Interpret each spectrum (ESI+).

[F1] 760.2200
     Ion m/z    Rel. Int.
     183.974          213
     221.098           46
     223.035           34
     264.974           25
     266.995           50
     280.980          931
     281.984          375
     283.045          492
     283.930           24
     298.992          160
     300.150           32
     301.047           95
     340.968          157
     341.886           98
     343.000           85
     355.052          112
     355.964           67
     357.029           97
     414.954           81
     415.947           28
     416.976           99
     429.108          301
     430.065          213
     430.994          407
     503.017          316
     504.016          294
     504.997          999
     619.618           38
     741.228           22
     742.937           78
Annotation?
Reads as siloxane background ion. A better scan would help confirm this. tR 22.6 min.

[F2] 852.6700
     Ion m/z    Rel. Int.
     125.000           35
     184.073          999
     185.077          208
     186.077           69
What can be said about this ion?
Ion formula probably C50H93NO7P+. What was isolated is the M+2 isotope of that ion. tR 22.7 min.

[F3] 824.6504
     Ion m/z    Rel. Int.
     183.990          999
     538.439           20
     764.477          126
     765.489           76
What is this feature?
Ion formula probably C48H91NO7P+. A better scan would help confirm this. Much of the strong signal is not assigned to this ion. tR 22.7 min.

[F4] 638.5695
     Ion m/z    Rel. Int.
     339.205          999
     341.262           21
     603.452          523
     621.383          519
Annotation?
Ion formula C39H76NO5+; adduct and structure open. A better scan would help confirm this. Much of the strong signal is not assigned to this ion. tR 23.1 min.

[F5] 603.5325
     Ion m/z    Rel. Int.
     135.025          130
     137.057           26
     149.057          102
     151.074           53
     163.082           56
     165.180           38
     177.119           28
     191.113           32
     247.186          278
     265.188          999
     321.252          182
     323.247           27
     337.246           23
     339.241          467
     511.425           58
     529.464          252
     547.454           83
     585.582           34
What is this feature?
Ion formula C39H71O4+; adduct and structure open. A better scan would help confirm this. Much of the strong signal is not assigned to this ion. tR 23.1 min.

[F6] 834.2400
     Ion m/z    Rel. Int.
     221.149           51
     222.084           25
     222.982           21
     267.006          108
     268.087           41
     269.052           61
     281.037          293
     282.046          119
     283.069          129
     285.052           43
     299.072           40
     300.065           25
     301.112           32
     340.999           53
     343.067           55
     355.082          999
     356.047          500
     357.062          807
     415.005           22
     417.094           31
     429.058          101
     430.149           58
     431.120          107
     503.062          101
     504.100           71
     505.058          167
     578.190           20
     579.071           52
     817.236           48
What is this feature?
Reads as siloxane background ion. A better scan would help confirm this. tR 23.3 min.

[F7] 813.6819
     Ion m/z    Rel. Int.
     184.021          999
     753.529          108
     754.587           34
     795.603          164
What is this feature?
Ion formula probably C47H94N2O6P+. A better scan would help confirm this. Much of the strong signal is not assigned to this ion. tR 23.3 min.

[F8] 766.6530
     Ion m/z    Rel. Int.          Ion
     236.149           36
     264.180          725 C12H26NO5+
     340.273           35
     574.502           46 C33H68NO6+
     586.530          999 C39H70O3+•
     588.517          169 C34H70NO6+
     604.522          305
     641.638           41
Annotation?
C46H88NO7+; most likely C46H89NO8 as [M+H-H2O]+. No structure assigned. A better scan would help confirm this. tR 23.4 min.

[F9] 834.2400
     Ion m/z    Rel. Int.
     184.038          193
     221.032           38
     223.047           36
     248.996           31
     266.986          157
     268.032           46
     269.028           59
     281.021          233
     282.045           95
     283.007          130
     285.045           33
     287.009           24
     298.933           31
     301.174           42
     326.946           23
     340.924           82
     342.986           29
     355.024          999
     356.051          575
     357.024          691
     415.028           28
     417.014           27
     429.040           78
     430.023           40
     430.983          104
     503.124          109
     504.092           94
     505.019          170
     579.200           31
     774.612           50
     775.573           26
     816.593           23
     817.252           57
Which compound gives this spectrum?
Reads as siloxane background ion. A better scan would help confirm this. tR 23.4 min.

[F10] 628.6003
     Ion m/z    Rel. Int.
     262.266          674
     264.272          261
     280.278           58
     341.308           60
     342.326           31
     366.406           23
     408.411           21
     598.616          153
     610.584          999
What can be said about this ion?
Ion formula C42H78NO2+; adduct and structure open. A better scan would help confirm this. tR 23.4 min.

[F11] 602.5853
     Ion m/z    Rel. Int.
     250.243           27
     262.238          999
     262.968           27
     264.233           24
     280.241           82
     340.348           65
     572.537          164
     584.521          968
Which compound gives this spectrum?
Ion formula C40H76NO2+; adduct and structure open. A better scan would help confirm this. Much of the strong signal is not assigned to this ion. tR 23.5 min.

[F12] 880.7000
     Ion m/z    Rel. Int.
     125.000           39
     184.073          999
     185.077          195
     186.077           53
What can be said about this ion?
Tentatively the lipid PC O-44:5 (C52H96NO7P, [M+H]+). What was isolated is the M+2 isotope of that ion. tR 23.7 min.

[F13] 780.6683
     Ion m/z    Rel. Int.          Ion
     250.208           60
     264.240          731
     354.363           33
     588.567           48
     599.986           61
     600.595          999 C37H78NO4+
     602.569          182 C36H76NO5+
     618.565          319 C36H76NO6+
     655.587           84  C40H79O6+
     656.573           32
     721.437           21
     737.501           52
Which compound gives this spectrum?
C47H90NO7+; most likely C47H91NO8 as [M+H-H2O]+. No structure assigned. A better scan would help confirm this. tR 23.8 min.

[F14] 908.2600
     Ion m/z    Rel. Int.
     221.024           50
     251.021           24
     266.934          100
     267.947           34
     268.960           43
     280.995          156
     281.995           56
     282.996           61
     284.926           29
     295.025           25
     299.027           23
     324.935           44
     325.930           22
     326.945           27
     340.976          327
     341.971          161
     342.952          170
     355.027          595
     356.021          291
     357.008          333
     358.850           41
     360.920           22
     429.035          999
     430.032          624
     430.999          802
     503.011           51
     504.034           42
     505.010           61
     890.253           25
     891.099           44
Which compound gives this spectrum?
Reads as siloxane background ion. A better scan would help confirm this. tR 23.8 min.

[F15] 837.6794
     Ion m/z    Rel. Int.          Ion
     146.982          100 C2H5NaO4P+
     614.623           21
     632.633           24
     654.615          999
     778.608          485 C44H86NNaO6P+
     837.681           46 C47H95N2NaO6P+ precursor
What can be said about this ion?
Probably SM 42:1;O2, C47H95N2O6P, as [M+Na]+. tR 23.8 min.

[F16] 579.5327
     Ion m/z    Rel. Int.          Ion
      95.085          541     C7H11+
      96.088           28
      97.101          218     C7H13+
      98.104           12
     109.101          405     C8H13+
     110.104           25
     111.117          111     C8H15+
     123.117          240     C9H15+
     124.120           15
     125.132           34     C9H17+
     137.132          118    C10H17+
     151.148           50    C11H19+
     165.163           29    C12H21+
     179.179           17
     221.226           34    C16H29+
     239.237          165   C16H31O+
     240.240           21
     249.258           31    C18H33+
     267.268           90   C18H35O+
     268.272           12
     579.535          999 C37H71O4+ precursor
Which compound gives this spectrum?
Ion formula probably C37H71O4+. tR 23.9 min.

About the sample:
Organism or sample type: Homo sapiens
MS platform: LTQ Velos ETD
Study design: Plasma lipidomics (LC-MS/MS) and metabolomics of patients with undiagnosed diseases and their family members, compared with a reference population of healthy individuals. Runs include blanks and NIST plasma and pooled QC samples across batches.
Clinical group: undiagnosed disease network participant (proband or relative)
Method: LC-MS/MS lipidomics, positive mode
Material: blood plasma
Project: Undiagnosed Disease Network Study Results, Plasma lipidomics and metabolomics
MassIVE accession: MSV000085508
